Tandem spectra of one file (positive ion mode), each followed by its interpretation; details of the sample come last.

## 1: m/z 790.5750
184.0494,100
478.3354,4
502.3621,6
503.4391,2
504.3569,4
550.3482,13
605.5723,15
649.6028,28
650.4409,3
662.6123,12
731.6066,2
Likely the lipid PC O-38:7 (C46H80NO7P, [M+H]+). This scan alone may not settle the call. Confidence 0.76. tR 19.3 min.

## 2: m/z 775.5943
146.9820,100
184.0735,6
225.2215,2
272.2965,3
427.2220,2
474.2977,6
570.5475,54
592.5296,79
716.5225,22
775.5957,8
Best ion formula, uncertain: C42H84N2O8P+. This scan alone may not settle the call. Confidence 0.75. tR 19.5 min.
Peak assignments: 775.5957 C42H84N2O8P+ precursor | 716.5225 C39H75NO8P+ loss of C3H9N | 592.5296 C37H70NO4+ loss of C5H14NO4P | 474.2977 C24H45NO6P+ | 184.0735 C5H15NO4P+

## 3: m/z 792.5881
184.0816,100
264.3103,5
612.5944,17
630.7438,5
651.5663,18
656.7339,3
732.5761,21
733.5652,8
Best ion formula, uncertain: C46H83NO7P+. This scan alone may not settle the call. tR 19.6 min.

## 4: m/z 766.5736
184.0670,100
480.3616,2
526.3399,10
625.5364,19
Best ion formula, uncertain: C44H81NO7P+. Some main peaks are unassigned, so the spectrum may be mixed. tR 19.7 min.

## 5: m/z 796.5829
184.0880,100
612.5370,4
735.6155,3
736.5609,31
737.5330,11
Best ion formula, uncertain: C45H83NO8P+. tR 19.7 min.
Peak assignments: 737.5330 C42H76NO7P+• | 736.5609 C43H79NO6P+ loss of C2H4O2

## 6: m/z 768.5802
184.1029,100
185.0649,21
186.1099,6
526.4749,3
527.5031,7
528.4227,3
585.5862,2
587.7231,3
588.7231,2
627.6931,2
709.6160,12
Best ion formula, uncertain: C44H81NO7P+. What was isolated is the M+2 isotope of that ion. tR 19.8 min.

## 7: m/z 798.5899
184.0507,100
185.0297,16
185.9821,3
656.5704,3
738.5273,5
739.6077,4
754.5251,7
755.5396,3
Best ion formula, uncertain: C45H83NO8P+. What was isolated is the M+2 isotope of that ion. tR 19.8 min.

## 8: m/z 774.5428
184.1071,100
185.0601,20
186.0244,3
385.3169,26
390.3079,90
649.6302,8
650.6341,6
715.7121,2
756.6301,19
Best ion formula, uncertain: C45H77NO7P+. This scan alone may not settle the call. tR 19.9 min.

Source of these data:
Species: Homo sapiens
MS platform: LTQ Velos ETD
Method: LC-MS/MS lipidomics positive mode
Clinical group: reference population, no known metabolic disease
Material: blood plasma
Title: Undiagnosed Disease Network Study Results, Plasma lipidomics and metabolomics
